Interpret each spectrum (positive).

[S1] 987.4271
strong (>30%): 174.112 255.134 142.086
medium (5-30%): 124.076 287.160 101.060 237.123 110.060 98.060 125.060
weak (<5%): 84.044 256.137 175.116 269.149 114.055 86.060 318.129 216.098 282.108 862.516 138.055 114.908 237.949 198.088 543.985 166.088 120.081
Small ions: 142.086 C7H12NO2+, 125.060 C7H9O2+, 124.076 C7H10NO+, 101.060 C5H9O2+, 98.060 C5H8NO+. No confident formula. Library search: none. Eluted at 35 s.

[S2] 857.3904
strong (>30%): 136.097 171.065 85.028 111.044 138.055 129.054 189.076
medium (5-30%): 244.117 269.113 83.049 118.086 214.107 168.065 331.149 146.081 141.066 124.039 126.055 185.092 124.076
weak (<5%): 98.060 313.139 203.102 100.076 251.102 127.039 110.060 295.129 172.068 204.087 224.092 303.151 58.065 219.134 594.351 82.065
Small ions: 146.081 C6H12NO3+, 141.066 C6H9N2O2+, 136.097 C5H14NO3+, 124.039 C6H6NO2+, 118.086 C5H12NO2+, 111.044 C6H7O2+, 85.028 C4H5O2+, 83.049 C5H7O+. No confident formula. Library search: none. Eluted at 32 s.

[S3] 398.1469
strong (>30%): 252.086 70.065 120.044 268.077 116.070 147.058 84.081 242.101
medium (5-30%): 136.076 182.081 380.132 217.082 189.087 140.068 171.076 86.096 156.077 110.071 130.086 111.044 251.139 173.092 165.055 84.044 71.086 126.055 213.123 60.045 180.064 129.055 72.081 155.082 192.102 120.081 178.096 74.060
Small ions: 171.076 C7H11N2O3+, 155.082 C7H11N2O2+, 136.076 C8H10NO+, 120.081 C8H10N+, 116.070 C5H10NO2+, 111.044 C6H7O2+, 110.071 C5H8N3+, 86.096 C5H12N+, 84.081 C5H10N+, 84.044 C4H6NO+, 74.060 C3H8NO+, 72.081 C4H10N+, 71.086 C5H11+, 70.065 C4H8N+, 60.045 C2H6NO+. No confident formula. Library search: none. Eluted at 38 s.

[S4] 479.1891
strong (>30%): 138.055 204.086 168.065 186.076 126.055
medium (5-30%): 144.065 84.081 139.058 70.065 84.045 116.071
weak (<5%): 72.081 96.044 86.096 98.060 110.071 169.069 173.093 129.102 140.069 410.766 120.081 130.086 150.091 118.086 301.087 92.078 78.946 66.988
[M+H-H2O]+ of C19H32N2O13; probably (NAG)(NAM)-None, CC(=O)NC1C(OC2C(CO)OC(O)C(NC(C)=O)C2OC(C)C(=O)O)OC(CO)C(O)C1O or a near isomer. Estimated probability 0.80. Eluted at 36 s.
Candidates, with the chance of each: (NAG)(NAM)-None, CC(=O)NC1C(OC2C(CO)OC(O)C(NC(C)=O)C2OC(C)C(=O)O)OC(CO)C(O)C1O as [M+H-H2O]+: 47% | (NAG)(anNAM)-None, CC(=O)NC1C(OC2C3COC(O3)C(NC(C)=O)C2OC(C)C(=O)O)OC(CO)C(O)C1O as [M+H]+: 7% | beta-MurNAc-(1->4)-GlcpNAc, CC(=O)NC1C(O)OC(CO)C(OC2OC(CO)C(O)C(OC(C)C(=O)O)C2NC(C)=O)C1O as [M+H-H2O]+: 7% | CC(=O)NC1C(OC(=O)C(C)OC2C(O)C(CO)OC(O)C2NC(C)=O)OC(CO)C(O)C1O as [M+H-H2O]+: 3% | not listed: 36%
Peak assignments: m/z 70.065 C4H8N+ | m/z 84.045 C4H6NO+ | m/z 84.081 C5H10N+ | m/z 116.071 C5H10NO2+ | m/z 126.055 C6H8NO2+ | m/z 138.055 C7H8NO2+ | m/z 144.065 C6H10NO3+ | m/z 168.065 C8H10NO3+ | m/z 186.076 C8H12NO4+ | m/z 204.086 C8H14NO5+

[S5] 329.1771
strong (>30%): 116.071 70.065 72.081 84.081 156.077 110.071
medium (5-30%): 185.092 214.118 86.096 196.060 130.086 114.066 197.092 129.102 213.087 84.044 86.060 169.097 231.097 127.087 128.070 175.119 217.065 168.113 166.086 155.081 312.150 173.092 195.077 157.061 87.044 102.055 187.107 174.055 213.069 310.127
Small ions: 168.113 C8H14N3O+, 129.102 C6H13N2O+, 127.087 C6H11N2O+, 116.071 C5H10NO2+, 114.066 C4H8N3O+, 110.071 C5H8N3+, 102.055 C4H8NO2+, 87.044 C4H7O2+, 86.096 C5H12N+, 86.060 C4H8NO+, 84.081 C5H10N+, 84.044 C4H6NO+, 72.081 C4H10N+, 70.065 C4H8N+. No confident formula. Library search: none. Eluted at 31 s.

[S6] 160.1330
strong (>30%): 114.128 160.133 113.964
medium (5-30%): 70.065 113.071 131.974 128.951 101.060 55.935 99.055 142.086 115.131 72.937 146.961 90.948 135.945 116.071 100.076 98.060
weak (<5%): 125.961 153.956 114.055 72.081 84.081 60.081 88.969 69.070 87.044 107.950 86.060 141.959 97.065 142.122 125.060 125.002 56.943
The ion is C8H18NO2+. This scan alone may not settle the call. Estimated probability 0.98. Eluted at 29 s.
Peak assignments: m/z 70.065 C4H8N+ | m/z 98.060 C5H8NO+ | m/z 100.076 C5H10NO+ | m/z 101.060 C5H9O2+ | m/z 114.128 C7H16N+ | m/z 116.071 C5H10NO2+ | m/z 160.133 precursor

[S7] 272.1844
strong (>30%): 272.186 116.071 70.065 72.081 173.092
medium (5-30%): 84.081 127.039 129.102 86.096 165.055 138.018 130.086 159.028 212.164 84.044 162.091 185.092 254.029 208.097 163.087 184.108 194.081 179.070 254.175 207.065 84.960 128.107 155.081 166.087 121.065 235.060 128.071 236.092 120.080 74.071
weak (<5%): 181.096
Precursor loses C2H4O2 to 212.164. Formula candidates: C14H26NO4+, score 0.59. The first would be C14H25NO4 as [M+H]+. Assuming C14H26NO4+: main product ions: 254.175 C14H24NO3+, 212.164 C12H22NO2+, 130.086 C6H12NO2+, 128.107 C7H14NO+, 128.071 C6H10NO2+, 127.039 C6H7O3+, 121.065 C8H9O+, 120.080 C8H10N+, 116.071 C5H10NO2+, 86.096 C5H12N+, 84.081 C5H10N+, 84.044 C4H6NO+, 72.081 C4H10N+, 70.065 C4H8N+. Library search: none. Eluted at 39 s.

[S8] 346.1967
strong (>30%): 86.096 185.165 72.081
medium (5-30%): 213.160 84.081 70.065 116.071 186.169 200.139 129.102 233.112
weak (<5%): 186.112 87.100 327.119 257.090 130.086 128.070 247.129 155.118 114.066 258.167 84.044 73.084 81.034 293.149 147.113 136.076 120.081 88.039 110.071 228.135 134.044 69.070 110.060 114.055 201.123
Ion C15H28N3O6+, likely [M+H]+ of C15H27N3O6; structure open. Estimated probability 0.96. Eluted at 38 s.
Candidates for C15H27N3O6 [M+H]+, with the chance of each: Val-Leu-Asp, CC(C)CC(NC(=O)C(N)C(C)C)C(=O)NC(CC(=O)O)C(=O)O: 11% | Val-Ile-Asp, CCC(C)C(NC(=O)C(N)C(C)C)C(=O)NC(CC(=O)O)C(=O)O: 5% | Leu-Val-Asp, CC(C)CC(N)C(=O)NC(C(=O)NC(CC(=O)O)C(=O)O)C(C)C: 3% | not listed: 81%
Peak assignments: m/z 70.065 C4H8N+ | m/z 72.081 C4H10N+ | m/z 84.081 C5H10N+ | m/z 86.096 C5H12N+ | m/z 116.071 C5H10NO2+ | m/z 129.102 C6H13N2O+ | m/z 185.165 C10H21N2O+ | m/z 186.112 C9H16NO3+ | m/z 200.139 C9H18N3O2+ | m/z 213.160 C11H21N2O2+ | m/z 233.112 C9H17N2O5+

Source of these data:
Species: Mus musculus
Mass spectrometer: Q Exactive
Preparation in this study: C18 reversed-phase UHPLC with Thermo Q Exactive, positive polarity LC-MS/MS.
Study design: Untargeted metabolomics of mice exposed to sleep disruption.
Strain: C57BL/6N
Method: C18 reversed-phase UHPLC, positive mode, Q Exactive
Treatment: sleep disruption (group not specified)
Data set: ONR MouseStudy
